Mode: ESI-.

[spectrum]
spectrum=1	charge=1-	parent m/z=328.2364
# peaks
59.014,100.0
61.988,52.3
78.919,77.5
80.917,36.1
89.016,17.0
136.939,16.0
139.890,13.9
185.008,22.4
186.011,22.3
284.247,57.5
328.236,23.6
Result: The ion is C22H31O2-. What was isolated is the M+1 isotope of that ion. RT 10.0 min. CE 35.

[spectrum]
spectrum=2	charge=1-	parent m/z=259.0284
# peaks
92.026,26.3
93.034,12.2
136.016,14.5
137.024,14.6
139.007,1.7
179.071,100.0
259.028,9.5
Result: Likely propyl 4-hydroxybenzoate sulfate, CCCOC(=O)c1ccc(OS(=O)(=O)O)cc1 (C10H12O6S, [M-H]-). Class: Benzene and substituted derivatives. (p = 0.76). RT 10.0 min. CE 35.
Peak assignments: 92.026: C6H4O-•; 93.034: C6H5O-; 136.016: C7H4O3-•; 137.024: C7H5O3-; 179.071: C10H11O3- from *Oc1ccc(C(=O)OCCC)cc1; 259.028: C10H11O6S- precursor
Structure candidates for C10H12O6S [M-H]-, most likely first: propyl 4-hydroxybenzoate sulfate, CCCOC(=O)c1ccc(OS(=O)(=O)O)cc1, p=76%; none of these, p=24%

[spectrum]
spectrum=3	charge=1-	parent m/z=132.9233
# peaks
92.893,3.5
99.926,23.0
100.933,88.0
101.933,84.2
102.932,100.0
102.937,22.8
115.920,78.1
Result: Reads as inorganic or metal-containing ion. (p = 0.80). RT 10.0 min. CE 35.

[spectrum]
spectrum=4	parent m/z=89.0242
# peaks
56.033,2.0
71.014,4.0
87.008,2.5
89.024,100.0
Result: Tentative composition C3H5O3-. RT 10.0 min. CE 35.

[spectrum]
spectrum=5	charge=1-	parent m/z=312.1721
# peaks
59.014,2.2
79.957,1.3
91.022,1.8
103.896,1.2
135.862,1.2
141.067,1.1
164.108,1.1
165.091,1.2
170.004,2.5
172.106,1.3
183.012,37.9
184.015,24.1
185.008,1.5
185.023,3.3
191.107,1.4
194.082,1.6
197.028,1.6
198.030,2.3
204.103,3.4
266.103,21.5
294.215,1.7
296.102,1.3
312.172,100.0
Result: The ion is C17H27O3S-. What was isolated is the M+1 isotope of that ion. RT 10.0 min. CE 35.

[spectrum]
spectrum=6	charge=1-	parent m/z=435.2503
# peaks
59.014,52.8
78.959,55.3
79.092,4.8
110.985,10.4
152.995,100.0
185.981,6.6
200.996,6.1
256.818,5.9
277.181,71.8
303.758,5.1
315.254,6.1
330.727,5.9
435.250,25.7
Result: The ion is C23H35N2O6-. A better scan would help confirm this. RT 10.0 min. CE 35.

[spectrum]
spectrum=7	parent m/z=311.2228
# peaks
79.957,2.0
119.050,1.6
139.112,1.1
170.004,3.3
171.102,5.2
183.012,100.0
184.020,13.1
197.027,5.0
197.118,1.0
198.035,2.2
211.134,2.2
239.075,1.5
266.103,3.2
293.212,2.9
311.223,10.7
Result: The ion is C18H31O4-. The spectrum may be mixed. RT 10.0 min. CE 35.

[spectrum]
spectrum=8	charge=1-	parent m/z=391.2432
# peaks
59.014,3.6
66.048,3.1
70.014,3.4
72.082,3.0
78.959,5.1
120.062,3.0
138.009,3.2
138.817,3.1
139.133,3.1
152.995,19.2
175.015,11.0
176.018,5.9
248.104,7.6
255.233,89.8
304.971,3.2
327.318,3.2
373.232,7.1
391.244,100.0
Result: Tentative composition C21H32N3O4-. What was isolated is the M+1 isotope of that ion. RT 9.9 min. CE 35.

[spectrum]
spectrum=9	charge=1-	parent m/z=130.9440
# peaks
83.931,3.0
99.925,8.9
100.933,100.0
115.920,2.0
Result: Reads as inorganic or metal-containing ion. (p = 0.80). RT 10.0 min. CE 35.

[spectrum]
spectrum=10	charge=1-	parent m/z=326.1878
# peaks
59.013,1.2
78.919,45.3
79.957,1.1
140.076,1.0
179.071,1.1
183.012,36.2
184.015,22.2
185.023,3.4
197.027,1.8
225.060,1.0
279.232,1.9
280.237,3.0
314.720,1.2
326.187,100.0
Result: The ion is C18H29O3S-. What was isolated is the M+1 isotope of that ion. RT 10.0 min. CE 35.

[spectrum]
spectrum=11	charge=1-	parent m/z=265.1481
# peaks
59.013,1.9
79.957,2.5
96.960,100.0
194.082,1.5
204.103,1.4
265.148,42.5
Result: [M-H]- of C12H26O4S; probably Dodecyl sulfate, CCCCCCCCCCCCOS(=O)(=O)O or a near isomer. Class: Organic sulfuric acids and derivatives. (p = 0.80). RT 10.0 min. CE 35.
Peak assignments: 96.960: HO4S-; 265.148: C12H25O4S- precursor
Structure candidates for C12H26O4S [M-H]-, most likely first: Dodecyl sulfate, CCCCCCCCCCCCOS(=O)(=O)O, p=80%; none of these, p=20%

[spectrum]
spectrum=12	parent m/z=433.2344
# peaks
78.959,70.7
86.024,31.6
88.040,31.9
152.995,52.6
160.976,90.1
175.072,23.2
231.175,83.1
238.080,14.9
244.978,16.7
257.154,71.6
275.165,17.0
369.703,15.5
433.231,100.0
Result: Tentative composition C23H33N2O6-. RT 10.0 min. CE 35.

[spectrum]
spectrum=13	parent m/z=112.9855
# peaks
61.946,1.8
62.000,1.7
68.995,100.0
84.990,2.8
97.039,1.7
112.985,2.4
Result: Likely Trifluoroacetic acid, O=C(O)C(F)(F)F (C2HF3O2, [M-H]-). (p = 0.81). RT 10.0 min. CE 35.
Peak assignments: 68.995: CF3- (loss of CO2); 112.985: C2F3O2- precursor
Structure candidates for C2HF3O2 [M-H]-, most likely first: Trifluoroacetic acid, O=C(O)C(F)(F)F, p=81%; none of these, p=19%

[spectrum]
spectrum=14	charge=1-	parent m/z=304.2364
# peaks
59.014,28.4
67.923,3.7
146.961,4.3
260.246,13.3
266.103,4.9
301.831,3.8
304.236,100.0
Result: The ion is C20H31O2-. What was isolated is the M+1 isotope of that ion. RT 10.0 min. CE 35.

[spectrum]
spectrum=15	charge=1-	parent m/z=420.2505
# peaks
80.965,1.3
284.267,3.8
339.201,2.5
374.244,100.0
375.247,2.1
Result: Tentative composition C22H34N3O5-. (p = 0.56). RT 9.9 min. CE 35.
Peak assignments: 374.244: C21H32N3O3- (loss of CH2O2)

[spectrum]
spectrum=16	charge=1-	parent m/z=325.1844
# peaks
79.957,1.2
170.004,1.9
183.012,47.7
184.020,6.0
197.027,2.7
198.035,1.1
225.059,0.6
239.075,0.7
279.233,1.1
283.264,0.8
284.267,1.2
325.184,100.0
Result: [M-H]- of C18H30O3S; a weak lead is 4-dodecan-6-ylbenzenesulfonic acid, CCCCCCC(CCCCC)c1ccc(S(=O)(=O)O)cc1 or something close to it. Class: Benzene and substituted derivatives. (p = 0.52). RT 10.0 min. CE 35.
Peak assignments: 183.012: C8H7O3S-; 184.020: C8H8O3S-•; 197.027: C9H9O3S-; 325.184: C18H29O3S- precursor
Structure candidates for C18H30O3S [M-H]-, most likely first: 4-dodecan-3-ylbenzenesulfonic acid, CCCCCCCCCC(CC)c1ccc(S(=O)(=O)O)cc1, p=30%; 4-dodecan-2-ylbenzenesulfonic acid, CCCCCCCCCCC(C)c1ccc(S(=O)(=O)O)cc1, p=9%; 4-dodecan-6-ylbenzenesulfonic acid, CCCCCCC(CCCCC)c1ccc(S(=O)(=O)O)cc1, p=3%; 4-(4,6,8-trimethylnonan-3-yl)benzenesulfonic acid, CCC(c1ccc(S(=O)(=O)O)cc1)C(C)CC(C)CC(C)C, p=3%; none of these, p=55%

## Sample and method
Organism: Homo sapiens
MS platform: Thermo Fusion Tribrid Orbitrap
Preparation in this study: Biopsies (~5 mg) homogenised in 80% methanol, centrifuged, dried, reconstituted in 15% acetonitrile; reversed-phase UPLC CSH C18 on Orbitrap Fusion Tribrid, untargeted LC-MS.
Clinical group: non-IBD control
Treatment: none (non-IBD control)
Material: colon biopsy
Sample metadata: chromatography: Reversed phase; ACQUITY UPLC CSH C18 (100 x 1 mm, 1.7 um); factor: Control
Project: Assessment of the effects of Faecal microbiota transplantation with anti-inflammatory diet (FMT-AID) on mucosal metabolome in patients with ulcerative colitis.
